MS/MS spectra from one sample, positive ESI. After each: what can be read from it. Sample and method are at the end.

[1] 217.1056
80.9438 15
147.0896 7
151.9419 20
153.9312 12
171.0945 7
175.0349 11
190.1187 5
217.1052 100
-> Likely inorganic or metal-containing ion. This scan alone may not settle the call. Estimated probability 0.78. Observed at 13.7 min.

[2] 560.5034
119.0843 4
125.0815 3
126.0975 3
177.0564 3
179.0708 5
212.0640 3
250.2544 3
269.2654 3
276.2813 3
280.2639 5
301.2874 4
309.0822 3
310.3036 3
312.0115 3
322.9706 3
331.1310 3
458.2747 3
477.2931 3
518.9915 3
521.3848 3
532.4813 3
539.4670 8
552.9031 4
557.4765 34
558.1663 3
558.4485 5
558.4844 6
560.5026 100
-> Ion formula C36H66NO3+; adduct and structure open. This scan alone may not settle the call. Observed at 13.8 min.

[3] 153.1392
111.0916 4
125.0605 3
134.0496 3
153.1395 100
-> Ion formula C9H17N2+; adduct and structure open. Observed at 13.8 min.

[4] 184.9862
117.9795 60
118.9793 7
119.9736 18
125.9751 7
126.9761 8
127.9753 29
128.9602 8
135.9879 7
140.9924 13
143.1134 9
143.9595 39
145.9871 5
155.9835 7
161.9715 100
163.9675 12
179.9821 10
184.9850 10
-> Likely inorganic or metal-containing ion. Estimated probability 0.80. Observed at 14.0 min.

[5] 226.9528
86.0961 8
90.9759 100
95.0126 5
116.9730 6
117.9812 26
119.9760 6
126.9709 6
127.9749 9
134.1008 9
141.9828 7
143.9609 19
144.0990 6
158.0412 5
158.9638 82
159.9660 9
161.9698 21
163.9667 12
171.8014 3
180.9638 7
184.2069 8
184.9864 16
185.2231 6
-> Likely inorganic or metal-containing ion. Estimated probability 0.80. Observed at 14.1 min.

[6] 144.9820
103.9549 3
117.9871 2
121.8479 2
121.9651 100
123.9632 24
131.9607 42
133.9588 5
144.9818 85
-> Likely inorganic or metal-containing ion. Estimated probability 0.80. Observed at 14.2 min.

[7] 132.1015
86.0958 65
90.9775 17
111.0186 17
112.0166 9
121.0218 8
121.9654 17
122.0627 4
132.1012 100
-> Ion formula C6H14NO2+; adduct and structure open. This scan alone may not settle the call. Observed at 14.3 min.

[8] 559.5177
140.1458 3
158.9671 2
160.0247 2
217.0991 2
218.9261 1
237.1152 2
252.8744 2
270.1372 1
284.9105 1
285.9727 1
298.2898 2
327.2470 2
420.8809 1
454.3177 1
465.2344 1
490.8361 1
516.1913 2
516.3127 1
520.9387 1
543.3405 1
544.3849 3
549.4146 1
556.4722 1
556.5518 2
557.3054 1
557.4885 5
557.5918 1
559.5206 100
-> Ion formula C34H68N2NaO2+; adduct and structure open. This ion alone may not settle the call. Observed at 14.4 min.

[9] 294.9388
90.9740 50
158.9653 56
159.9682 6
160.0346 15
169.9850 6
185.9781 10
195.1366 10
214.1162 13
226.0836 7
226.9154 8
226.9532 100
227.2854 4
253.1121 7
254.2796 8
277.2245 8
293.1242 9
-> Likely inorganic or metal-containing ion. Estimated probability 0.80. Observed at 14.5 min.

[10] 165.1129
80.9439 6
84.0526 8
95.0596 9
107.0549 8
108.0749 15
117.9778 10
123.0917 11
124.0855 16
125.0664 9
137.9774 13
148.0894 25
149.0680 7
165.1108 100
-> Small ions: 123.0917 C7H11N2+, 95.0596 C5H7N2+. No confident formula. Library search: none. Observed at 14.6 min.

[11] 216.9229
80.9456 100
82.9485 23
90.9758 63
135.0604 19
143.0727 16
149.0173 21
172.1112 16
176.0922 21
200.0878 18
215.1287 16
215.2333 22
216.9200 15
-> Probably not a sample metabolite as such: salt cluster ion, C2O2ClF3Na3+. Estimated probability 0.97. Observed at 14.6 min.

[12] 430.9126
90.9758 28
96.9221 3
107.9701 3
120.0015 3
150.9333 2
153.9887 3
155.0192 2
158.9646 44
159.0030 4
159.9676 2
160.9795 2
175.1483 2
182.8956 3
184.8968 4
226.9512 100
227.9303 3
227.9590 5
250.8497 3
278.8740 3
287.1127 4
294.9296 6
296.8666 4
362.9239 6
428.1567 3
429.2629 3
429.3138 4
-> Likely inorganic or metal-containing ion. Estimated probability 0.80. Observed at 14.6 min.

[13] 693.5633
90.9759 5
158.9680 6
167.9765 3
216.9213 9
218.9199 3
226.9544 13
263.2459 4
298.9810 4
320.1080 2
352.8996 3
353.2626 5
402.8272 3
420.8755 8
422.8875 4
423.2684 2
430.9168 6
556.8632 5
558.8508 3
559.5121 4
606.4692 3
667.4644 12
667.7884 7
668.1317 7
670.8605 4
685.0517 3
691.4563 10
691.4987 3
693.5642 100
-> Likely inorganic or metal-containing ion. Estimated probability 0.65. Observed at 14.6 min.

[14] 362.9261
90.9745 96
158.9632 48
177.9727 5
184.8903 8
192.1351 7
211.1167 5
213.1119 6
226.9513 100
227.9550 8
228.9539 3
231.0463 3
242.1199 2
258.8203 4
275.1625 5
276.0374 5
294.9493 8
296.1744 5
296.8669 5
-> Likely inorganic or metal-containing ion. Estimated probability 0.80. Observed at 14.6 min.

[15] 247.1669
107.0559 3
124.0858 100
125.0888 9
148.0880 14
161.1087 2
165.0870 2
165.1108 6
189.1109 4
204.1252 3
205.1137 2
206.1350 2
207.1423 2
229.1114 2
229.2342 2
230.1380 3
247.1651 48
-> Ion formula probably C12H19N6+. This scan alone may not settle the call. Observed at 14.6 min.

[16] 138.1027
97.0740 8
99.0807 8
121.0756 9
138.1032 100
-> Ion formula C7H12N3+; adduct and structure open. Observed at 14.6 min.

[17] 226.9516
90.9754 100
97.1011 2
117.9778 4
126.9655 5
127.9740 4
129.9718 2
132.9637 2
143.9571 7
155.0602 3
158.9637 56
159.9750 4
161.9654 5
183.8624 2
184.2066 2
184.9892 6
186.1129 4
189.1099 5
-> Likely inorganic or metal-containing ion. Estimated probability 0.80. Observed at 14.6 min.

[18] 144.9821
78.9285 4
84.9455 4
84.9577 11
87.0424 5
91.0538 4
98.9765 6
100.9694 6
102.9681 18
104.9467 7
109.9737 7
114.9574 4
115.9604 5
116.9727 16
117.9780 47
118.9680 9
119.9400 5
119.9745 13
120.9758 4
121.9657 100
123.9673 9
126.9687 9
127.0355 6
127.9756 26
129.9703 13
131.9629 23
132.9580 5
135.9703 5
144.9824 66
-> Likely inorganic or metal-containing ion. Estimated probability 0.80. Observed at 14.7 min.

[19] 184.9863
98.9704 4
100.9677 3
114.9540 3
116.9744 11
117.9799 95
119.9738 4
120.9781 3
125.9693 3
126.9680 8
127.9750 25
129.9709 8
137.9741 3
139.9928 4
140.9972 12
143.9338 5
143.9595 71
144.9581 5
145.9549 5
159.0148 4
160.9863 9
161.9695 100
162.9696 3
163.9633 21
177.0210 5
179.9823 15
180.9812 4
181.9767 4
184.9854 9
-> Likely inorganic or metal-containing ion. Estimated probability 0.80. Observed at 14.7 min.

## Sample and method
Species: Mus musculus
MS platform: maXis
Preparation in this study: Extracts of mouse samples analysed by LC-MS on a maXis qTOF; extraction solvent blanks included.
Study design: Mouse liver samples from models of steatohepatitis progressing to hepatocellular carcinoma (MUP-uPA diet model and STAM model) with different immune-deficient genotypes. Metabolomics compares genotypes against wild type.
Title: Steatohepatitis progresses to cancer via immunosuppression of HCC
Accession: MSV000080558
